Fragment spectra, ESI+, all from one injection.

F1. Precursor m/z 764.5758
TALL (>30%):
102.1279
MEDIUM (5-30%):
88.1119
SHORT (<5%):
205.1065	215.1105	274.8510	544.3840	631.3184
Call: Fragments with one fitting formula: 102.1279 C6H16N+, 88.1119 C5H14N+. No confident formula. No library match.

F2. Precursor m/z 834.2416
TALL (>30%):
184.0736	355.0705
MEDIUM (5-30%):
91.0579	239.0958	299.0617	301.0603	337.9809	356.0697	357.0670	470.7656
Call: Likely siloxane background ion.

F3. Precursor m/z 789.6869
TALL (>30%):
184.0735 [C5H15NO4P+]
MEDIUM (5-30%):
91.3745
Call: C45H94N2O6P+; most likely C45H93N2O6P as [M+H]+. No structure assigned.

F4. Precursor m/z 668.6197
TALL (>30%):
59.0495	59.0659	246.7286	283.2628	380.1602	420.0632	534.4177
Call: Tentative composition C41H82NO5+. Much of the strong signal is not assigned to this ion.

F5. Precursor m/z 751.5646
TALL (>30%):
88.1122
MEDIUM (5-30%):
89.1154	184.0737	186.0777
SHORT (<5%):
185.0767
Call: The ion is C44H80O7P+. Another ion of the same compound would help confirm this. Much of the strong signal is not assigned to this ion.

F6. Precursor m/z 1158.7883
TALL (>30%):
1158.7874 [precursor]
SHORT (<5%):
110.9702	154.1752	171.0654 [C8H11O4+]	553.6931	884.8063	996.7194
Call: Tentative composition C60H113NNaO18+.
Chance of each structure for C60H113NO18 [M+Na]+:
- CCCCCCCCCCCCCC=CC(O)C(COC1OC(CO)C(OC2OC(CO)C(OC3OC(CO)C(O)C(O)C3O)C(O)C2O)C(O)C1O)NC(=O)CCCCCCCCCCCCCCCCCCCCCCC, p=22%
- CCCCCCCCCCCCCC=CC(O)C(COC1OC(CO)C(O)C(OC2OC(CO)C(O)C(O)C2O)C1OC1OC(CO)C(O)C(O)C1O)NC(=O)CCCCCCCCCCCCCCCCCCCCCCC, p=11%
- iGb3Cer d18:1/24:0, CCCCCCCCCCCCCC=CC(O)C(COC1OC(CO)C(OC2OC(CO)C(O)C(OC3OC(CO)C(O)C(O)C3O)C2O)C(O)C1O)NC(=O)CCCCCCCCCCCCCCCCCCCCCCC, p=11%
- CCCCCCCCCCCCCC=CC(O)C(COC1OC(COC2OC(CO)C(OC3OC(CO)C(O)C(O)C3O)C(O)C2O)C(O)C(O)C1O)NC(=O)CCCCCCCCCCCCCCCCCCCCCCC, p=4%
- other, p=52%

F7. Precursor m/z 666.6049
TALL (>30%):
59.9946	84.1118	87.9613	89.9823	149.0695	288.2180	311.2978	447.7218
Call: Tentative composition C41H80NO5+. Much of the strong signal is not assigned to this ion.

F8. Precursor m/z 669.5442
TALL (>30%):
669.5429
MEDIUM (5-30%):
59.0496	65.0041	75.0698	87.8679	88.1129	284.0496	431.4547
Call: The ion is C41H74NaO5+. Another ion of the same compound would help confirm this.

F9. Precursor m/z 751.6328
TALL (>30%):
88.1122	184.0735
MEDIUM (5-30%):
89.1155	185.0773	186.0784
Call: Tentative formulas, best first: C41H88N2O7P+, score 0.51. Under C41H88N2O7P+: assigned ions: 184.0735 C5H15NO4P+, 88.1122 C5H14N+. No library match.

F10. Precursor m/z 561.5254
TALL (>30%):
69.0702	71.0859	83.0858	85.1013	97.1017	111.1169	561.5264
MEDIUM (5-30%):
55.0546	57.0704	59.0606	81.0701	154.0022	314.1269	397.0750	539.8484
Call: Tentative formulas, best first: C37H69O3+, score 0.89. Under C37H69O3+: fragment formulas: 111.1169 C8H15+, 97.1017 C7H13+, 85.1013 C6H13+, 83.0858 C6H11+, 81.0701 C6H9+, 71.0859 C5H11+, 69.0702 C5H9+, 57.0704 C4H9+, 55.0546 C4H7+. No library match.

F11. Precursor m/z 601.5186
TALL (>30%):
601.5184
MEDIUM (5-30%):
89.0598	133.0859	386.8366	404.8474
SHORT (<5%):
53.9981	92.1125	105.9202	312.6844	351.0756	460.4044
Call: Fragments with one fitting formula: 133.0859 C6H13O3+, 89.0598 C4H9O2+. No confident formula. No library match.

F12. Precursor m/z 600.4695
TALL (>30%):
89.0599 [C4H9O2+]	133.0860 [C6H13O3+]	177.1123 [C8H17O4+]	386.8356	404.8487
MEDIUM (5-30%):
58.0277	241.1816	284.8889	415.2501	454.1488	575.8083
Call: [M+NH4]+ of C30H62O10; probably Polidocanol, CCCCCCCCCCCCOCCOCCOCCOCCOCCOCCOCCOCCOCCO or a near isomer. Likely class: Organooxygen compounds.
Chance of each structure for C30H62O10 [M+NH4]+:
- Polidocanol, CCCCCCCCCCCCOCCOCCOCCOCCOCCOCCOCCOCCOCCO, p=88%
- other, p=12%

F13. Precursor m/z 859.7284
TALL (>30%):
184.0736 [C5H15NO4P+]
SHORT (<5%):
272.9605
Call: Likely the lipid SM 44:1;O3 (C49H99N2O7P, [M+H]+).

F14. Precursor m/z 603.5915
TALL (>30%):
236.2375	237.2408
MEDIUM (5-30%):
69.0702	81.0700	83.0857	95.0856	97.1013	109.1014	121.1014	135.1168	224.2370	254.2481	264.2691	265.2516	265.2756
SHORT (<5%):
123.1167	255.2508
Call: Tentatively the lipid Cer 40:2;O2 (C40H77NO3, [M+H-H2O]+). What was isolated is the M+1 isotope of that ion.

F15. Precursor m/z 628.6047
TALL (>30%):
262.2532 [C18H32N+]
MEDIUM (5-30%):
280.2649 [C18H34NO+]	628.6058 [precursor]
SHORT (<5%):
68.1562	72.6215	93.2380	223.3644
Call: The ion is C42H78NO2+. This scan alone may not settle the call.

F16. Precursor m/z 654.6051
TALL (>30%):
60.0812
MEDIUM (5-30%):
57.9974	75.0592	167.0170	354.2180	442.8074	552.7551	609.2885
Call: Tentative composition C40H80NO5+.

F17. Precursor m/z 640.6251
TALL (>30%):
282.2778	300.2881	622.6141 [C40H80NO3+]
MEDIUM (5-30%):
60.0448 [C2H6NO+]	264.2691 [C18H34N+]	318.3009 [C18H40NO3+]	395.4150	431.7528	566.8839	583.8452	604.5939
Call: Likely the lipid Cer 40:0;O3 (C40H81NO4, [M+H]+).

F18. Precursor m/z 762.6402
TALL (>30%):
184.0735 [C5H15NO4P+]
Call: Likely the lipid PC O-35:0 (C43H88NO7P, [M+H]+).

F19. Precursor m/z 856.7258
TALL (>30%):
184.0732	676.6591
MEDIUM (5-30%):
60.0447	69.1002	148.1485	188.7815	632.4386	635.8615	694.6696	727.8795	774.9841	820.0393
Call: Precursor loses C6H12O6 to 676.6591. Fragments with one fitting formula: 60.0447 C2H6NO+. No confident formula. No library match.

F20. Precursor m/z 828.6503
TALL (>30%):
648.6296 [C42H82NO3+]
MEDIUM (5-30%):
60.0447 [C2H6NO+]	184.0735 [C5H15NO4P+]	264.2681 [C18H34N+]	282.2796 [C18H36NO+]	300.2899 [C18H38NO2+]	318.3010 [C18H40NO3+]	630.6196 [C42H80NO2+]	666.6385 [C42H84NO4+]
SHORT (<5%):
265.2525 [C18H33O+]
Call: Tentative composition C47H91NO8P+.

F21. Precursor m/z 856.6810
TALL (>30%):
184.0738 [C5H15NO4P+]
MEDIUM (5-30%):
123.9422	170.1103	541.7396	633.0595
SHORT (<5%):
90.1108	91.8907
Call: Tentative composition C49H95NO8P+.

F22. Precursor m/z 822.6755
TALL (>30%):
184.0735 [C5H15NO4P+]
Call: Tentatively the lipid PE O-44:3 (C49H94NO7P, [M+H-H2O]+).

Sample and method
Source: Homo sapiens
Acquired on: Thermo Q Exactive Orbitrap
Preparation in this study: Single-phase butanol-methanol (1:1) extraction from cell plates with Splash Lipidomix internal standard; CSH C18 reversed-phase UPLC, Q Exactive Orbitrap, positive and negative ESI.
Method: positive polarity, reversed-phase C18
Extract: butanol-methanol (1:1)
Strain: LNCaP AI
Material: LNCaP AI cells
Sample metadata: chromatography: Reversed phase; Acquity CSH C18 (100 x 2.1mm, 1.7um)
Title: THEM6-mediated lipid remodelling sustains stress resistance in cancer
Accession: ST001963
